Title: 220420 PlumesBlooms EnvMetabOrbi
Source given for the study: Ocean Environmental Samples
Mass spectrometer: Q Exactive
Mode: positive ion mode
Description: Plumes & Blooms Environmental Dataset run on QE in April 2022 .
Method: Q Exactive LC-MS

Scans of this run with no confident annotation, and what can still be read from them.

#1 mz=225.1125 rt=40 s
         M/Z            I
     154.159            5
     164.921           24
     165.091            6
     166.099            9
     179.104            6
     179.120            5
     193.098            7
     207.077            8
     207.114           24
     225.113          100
Losses from the precursor: C2H4O2 to 165.091.

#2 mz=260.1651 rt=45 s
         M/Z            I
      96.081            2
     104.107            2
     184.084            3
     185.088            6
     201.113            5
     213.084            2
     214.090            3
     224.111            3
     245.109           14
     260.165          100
By mass alone: 96.081 C6H10N+.

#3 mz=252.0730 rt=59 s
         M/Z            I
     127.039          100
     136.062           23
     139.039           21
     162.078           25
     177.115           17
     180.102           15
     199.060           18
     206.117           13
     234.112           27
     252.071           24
[M+H]+ of C9H9N5O4; best candidate, uncertain: 2-(9H-purin-6-ylamino)butanedioic acid, O=C(O)CC(Nc1ncnc2[nH]cnc12)C(=O)O. Class: Carboxylic acids and derivatives.
Annotated peaks: m/z 252.071 precursor | m/z 162.078 C7H8N5+ (loss of C2H2O4) | m/z 136.062 C5H6N5+ | m/z 127.039 C6H7O3+
Possible structures for C9H9N5O4 [M+H]+ (probability): 2-(9H-purin-6-ylamino)butanedioic acid, O=C(O)CC(Nc1ncnc2[nH]cnc12)C(=O)O, p=53% | none of these, p=47%

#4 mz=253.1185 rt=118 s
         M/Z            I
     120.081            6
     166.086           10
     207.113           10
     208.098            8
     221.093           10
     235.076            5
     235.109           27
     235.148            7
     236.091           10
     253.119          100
The ion is C12H17N2O4+.
Annotated peaks: m/z 253.119 precursor | m/z 236.091 C12H14NO4+ (loss of NH3) | m/z 221.093 C11H13N2O3+ (loss of CH4O) | m/z 208.098 C11H14NO3+ (loss of CH3NO) | m/z 207.113 C11H15N2O2+ (loss of CH2O2) | m/z 166.086 C9H12NO2+ (loss of C3H5NO2) | m/z 120.081 C8H10N+

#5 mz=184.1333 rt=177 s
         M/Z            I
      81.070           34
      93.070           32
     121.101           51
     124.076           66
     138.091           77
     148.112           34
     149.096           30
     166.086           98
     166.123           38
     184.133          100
The ion is C10H18NO2+.
Annotated peaks: m/z 184.133 precursor | m/z 166.123 C10H16NO+ (loss of H2O) | m/z 149.096 C10H13O+ (loss of H2O + NH3) | m/z 148.112 C10H14N+ (loss of 2 H2O) | m/z 138.091 C8H12NO+ (loss of C2H6O) | m/z 124.076 C7H10NO+ (loss of C3H8O) | m/z 121.101 C9H13+ (loss of CH5NO2) | m/z 93.070 C7H9+ (loss of C3H9NO2) | m/z 81.070 C6H9+

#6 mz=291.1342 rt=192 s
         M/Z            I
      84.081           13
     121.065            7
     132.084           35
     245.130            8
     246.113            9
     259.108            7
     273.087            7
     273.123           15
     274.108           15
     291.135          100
Ion formula probably C15H19N2O4+.
Annotated peaks: m/z 291.135 precursor | m/z 274.108 C15H16NO4+ (loss of NH3) | m/z 273.123 C15H17N2O3+ (loss of H2O) | m/z 259.108 C14H15N2O3+ (loss of CH4O) | m/z 246.113 C14H16NO3+ (loss of CH3NO) | m/z 121.065 C8H9O+ | m/z 84.081 C5H10N+

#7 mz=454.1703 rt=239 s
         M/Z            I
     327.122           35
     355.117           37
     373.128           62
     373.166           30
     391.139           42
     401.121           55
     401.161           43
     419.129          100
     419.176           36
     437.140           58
No annotation.

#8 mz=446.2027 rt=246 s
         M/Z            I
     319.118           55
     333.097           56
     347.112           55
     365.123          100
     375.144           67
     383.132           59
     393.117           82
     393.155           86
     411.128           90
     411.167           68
Ion C20H32NO10+, likely [M+NH4]+ of C20H28O10; structure open.
Annotated peaks: m/z 393.155 C20H25O8+ (loss of 2 H2O + NH3) | m/z 375.144 C20H23O7+ (loss of H9NO3) | m/z 365.123 C18H21O8+ (loss of C2H11NO2) | m/z 347.112 C18H19O7+ (loss of C2H13NO3) | m/z 333.097 C17H17O7+ | m/z 319.118 C17H19O6+

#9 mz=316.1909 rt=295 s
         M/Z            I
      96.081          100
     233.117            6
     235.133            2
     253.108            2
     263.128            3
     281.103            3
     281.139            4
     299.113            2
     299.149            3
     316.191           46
Ion formula probably C19H26NO3+.
Annotated peaks: m/z 316.191 precursor | m/z 233.117 C14H17O3+ (loss of C5H9N) | m/z 96.081 C6H10N+

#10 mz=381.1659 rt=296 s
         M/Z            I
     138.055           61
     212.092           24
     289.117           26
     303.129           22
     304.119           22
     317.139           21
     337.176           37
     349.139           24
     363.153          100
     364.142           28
The ion is C18H25N2O7+. A better scan would help confirm this.

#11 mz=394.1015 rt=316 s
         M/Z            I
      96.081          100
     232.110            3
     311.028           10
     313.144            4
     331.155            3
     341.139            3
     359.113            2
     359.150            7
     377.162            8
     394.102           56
By mass alone: 96.081 C6H10N+. Formula candidates: C20H19ClF2NO3+ 0.32; C19H19F2NO4P+ 0.22.

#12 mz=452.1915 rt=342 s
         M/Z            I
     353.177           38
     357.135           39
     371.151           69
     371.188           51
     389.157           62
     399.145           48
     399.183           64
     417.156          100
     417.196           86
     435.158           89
The ion is C22H30NO9+.

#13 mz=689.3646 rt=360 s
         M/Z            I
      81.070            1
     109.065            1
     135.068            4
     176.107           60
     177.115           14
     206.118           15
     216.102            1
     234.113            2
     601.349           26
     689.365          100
Formula candidates: C36H53N2O11+ 0.29.

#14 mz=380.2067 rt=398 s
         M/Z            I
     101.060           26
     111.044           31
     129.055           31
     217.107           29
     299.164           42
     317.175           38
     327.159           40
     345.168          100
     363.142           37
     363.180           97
Ion C20H30NO6+, likely [M+NH4]+ of C20H26O6; structure open.
Annotated peaks: m/z 363.180 C20H27O6+ (loss of NH3) | m/z 327.159 C20H23O4+ (loss of 2 H2O + NH3) | m/z 317.175 C19H25O4+ (loss of CH5NO2) | m/z 299.164 C19H23O3+ (loss of CH7NO3) | m/z 217.107 C10H17O5+ | m/z 129.055 C6H9O3+ | m/z 111.044 C6H7O2+ | m/z 101.060 C5H9O2+

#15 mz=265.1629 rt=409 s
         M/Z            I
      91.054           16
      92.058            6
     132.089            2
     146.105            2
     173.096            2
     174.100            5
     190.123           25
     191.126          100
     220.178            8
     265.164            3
Ion formula probably C15H22NO3+. What was isolated is the M+1 isotope of that ion.

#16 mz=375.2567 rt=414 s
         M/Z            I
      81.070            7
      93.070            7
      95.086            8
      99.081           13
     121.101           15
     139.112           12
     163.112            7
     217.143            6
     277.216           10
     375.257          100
By mass alone: 163.112 C11H15O+, 139.112 C9H15O+, 121.101 C9H13+, 99.081 C6H11O+, 95.086 C7H11+, 93.070 C7H9+, 81.070 C6H9+.

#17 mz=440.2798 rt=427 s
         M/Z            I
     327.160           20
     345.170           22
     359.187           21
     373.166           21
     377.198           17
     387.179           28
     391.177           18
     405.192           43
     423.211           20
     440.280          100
Unknown.

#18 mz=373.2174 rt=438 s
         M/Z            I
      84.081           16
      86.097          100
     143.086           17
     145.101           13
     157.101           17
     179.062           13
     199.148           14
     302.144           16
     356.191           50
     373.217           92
Losses from the precursor: NH3 to 356.191. By mass alone: 157.101 C12H13+, 145.101 C11H13+, 143.086 C11H11+, 86.097 C5H12N+, 84.081 C5H10N+. Possible markers: 86.097 (leucine or isoleucine immonium), 84.081 (lysine or pipecolate immonium).

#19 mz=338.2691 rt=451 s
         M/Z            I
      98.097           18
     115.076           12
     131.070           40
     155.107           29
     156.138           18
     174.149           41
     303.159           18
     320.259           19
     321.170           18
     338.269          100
Ion C20H36NO3+, likely [M+H]+ of C20H35NO3; structure open.
Annotated peaks: m/z 338.269 precursor | m/z 320.259 C20H34NO2+ (loss of H2O) | m/z 174.149 C9H20NO2+ | m/z 156.138 C9H18NO+ | m/z 155.107 C9H15O2+ | m/z 131.070 C6H11O3+ | m/z 115.076 C6H11O2+ | m/z 98.097 C6H12N+

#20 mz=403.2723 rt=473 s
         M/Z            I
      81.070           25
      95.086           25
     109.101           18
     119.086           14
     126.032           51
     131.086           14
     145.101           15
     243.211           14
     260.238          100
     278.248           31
By mass alone: 145.101 C11H13+, 131.086 C10H11+, 119.086 C9H11+, 109.101 C8H13+, 95.086 C7H11+, 81.070 C6H9+. Formula candidates: C20H40N2O4P+ 0.11.

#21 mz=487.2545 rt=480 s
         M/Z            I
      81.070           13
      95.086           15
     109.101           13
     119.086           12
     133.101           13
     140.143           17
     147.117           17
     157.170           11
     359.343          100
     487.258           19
By mass alone: 157.170 C9H21N2+, 147.117 C11H15+, 140.143 C9H18N+, 133.101 C10H13+, 119.086 C9H11+, 109.101 C8H13+, 95.086 C7H11+, 81.070 C6H9+.

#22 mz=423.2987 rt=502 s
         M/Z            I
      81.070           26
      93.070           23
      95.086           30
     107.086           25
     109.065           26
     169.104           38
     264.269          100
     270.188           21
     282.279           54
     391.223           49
[M+H]+ of C20H43N2O5P; a weak lead is Sphingosyl PE (d18:1), CCCCCCCCCCCCCC=CC(O)C(N)COP(=O)(O)OCCN or something close to it. A better scan would help confirm this.
Annotated peaks: m/z 282.279 C18H36NO+ | m/z 264.269 C18H34N+ | m/z 109.065 C7H9O+ | m/z 107.086 C8H11+ | m/z 95.086 C7H11+ | m/z 93.070 C7H9+ | m/z 81.070 C6H9+
Possible structures for C20H43N2O5P [M+H]+ (probability): Sphingosyl PE (d18:1), CCCCCCCCCCCCCC=CC(O)C(N)COP(=O)(O)OCCN, p=59% | none of these, p=41%

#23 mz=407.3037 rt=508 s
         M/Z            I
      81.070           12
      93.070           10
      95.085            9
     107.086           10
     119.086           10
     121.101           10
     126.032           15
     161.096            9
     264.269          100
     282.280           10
By mass alone: 121.101 C9H13+, 119.086 C9H11+, 107.086 C8H11+, 95.085 C7H11+, 93.070 C7H9+, 81.070 C6H9+.

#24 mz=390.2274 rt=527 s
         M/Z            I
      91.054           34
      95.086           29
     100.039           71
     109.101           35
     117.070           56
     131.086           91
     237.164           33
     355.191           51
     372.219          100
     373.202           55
The ion is C22H32NO5+.
Annotated peaks: m/z 373.202 C22H29O5+ (loss of NH3) | m/z 355.191 C22H27O4+ (loss of H2O + NH3) | m/z 237.164 C18H21+ | m/z 131.086 C10H11+ | m/z 117.070 C9H9+ | m/z 109.101 C8H13+ | m/z 100.039 C4H6NO2+ | m/z 95.086 C7H11+ | m/z 91.054 C7H7+

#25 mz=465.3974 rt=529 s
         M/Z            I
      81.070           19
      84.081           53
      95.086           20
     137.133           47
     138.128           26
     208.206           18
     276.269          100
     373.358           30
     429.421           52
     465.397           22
Losses from the precursor: HCl to 429.421. By mass alone: 138.128 C9H16N+, 137.133 C10H17+, 95.086 C7H11+, 84.081 C5H10N+, 81.070 C6H9+. Possible markers: 84.081 (lysine or pipecolate immonium).

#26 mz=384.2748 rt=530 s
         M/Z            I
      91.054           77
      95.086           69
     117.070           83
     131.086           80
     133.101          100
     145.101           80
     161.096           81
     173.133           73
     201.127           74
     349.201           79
Ion C21H38NO5+, likely [M+NH4]+ of C21H34O5; structure open. A better scan would help confirm this.
Annotated peaks: m/z 201.127 C14H17O+ | m/z 173.133 C13H17+ | m/z 161.096 C11H13O+ | m/z 145.101 C11H13+ | m/z 133.101 C10H13+ | m/z 131.086 C10H11+ | m/z 117.070 C9H9+ | m/z 95.086 C7H11+ | m/z 91.054 C7H7+

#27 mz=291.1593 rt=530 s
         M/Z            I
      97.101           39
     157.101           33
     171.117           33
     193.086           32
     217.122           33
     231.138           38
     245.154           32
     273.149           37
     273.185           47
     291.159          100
The ion is C17H23O4+.
Annotated peaks: m/z 291.159 precursor | m/z 273.149 C17H21O3+ (loss of H2O) | m/z 245.154 C16H21O2+ (loss of CH2O2) | m/z 231.138 C15H19O2+ (loss of C2H4O2) | m/z 217.122 C14H17O2+ (loss of C3H6O2) | m/z 193.086 C11H13O3+ (loss of C6H10O) | m/z 171.117 C13H15+ | m/z 157.101 C12H13+ | m/z 97.101 C7H13+

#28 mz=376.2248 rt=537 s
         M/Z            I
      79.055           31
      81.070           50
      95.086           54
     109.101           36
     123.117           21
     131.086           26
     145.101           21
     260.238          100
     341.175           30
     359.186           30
Ion formula probably C18H35NO5P+.
Annotated peaks: m/z 145.101 C11H13+ | m/z 131.086 C10H11+ | m/z 123.117 C9H15+ | m/z 109.101 C8H13+ | m/z 95.086 C7H11+ | m/z 81.070 C6H9+ | m/z 79.055 C6H7+

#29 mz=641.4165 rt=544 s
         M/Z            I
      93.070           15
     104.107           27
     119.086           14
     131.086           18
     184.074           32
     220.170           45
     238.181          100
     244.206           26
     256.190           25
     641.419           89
By mass alone: 131.086 C10H11+, 119.086 C9H11+, 104.107 C5H14NO+, 93.070 C7H9+. Possible markers: 104.107 (choline). Formula candidates: C37H57N2O7+ 0.46.

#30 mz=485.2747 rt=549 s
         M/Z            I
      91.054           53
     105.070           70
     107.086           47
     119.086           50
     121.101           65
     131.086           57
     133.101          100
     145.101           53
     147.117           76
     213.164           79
A weak lead: MGMG 16:4, C25H40O9, [M+H]+.
Annotated peaks: m/z 213.164 C16H21+ | m/z 147.117 C11H15+ | m/z 145.101 C11H13+ | m/z 133.101 C10H13+ | m/z 131.086 C10H11+ | m/z 121.101 C9H13+ | m/z 119.086 C9H11+ | m/z 107.086 C8H11+ | m/z 105.070 C8H9+ | m/z 91.054 C7H7+
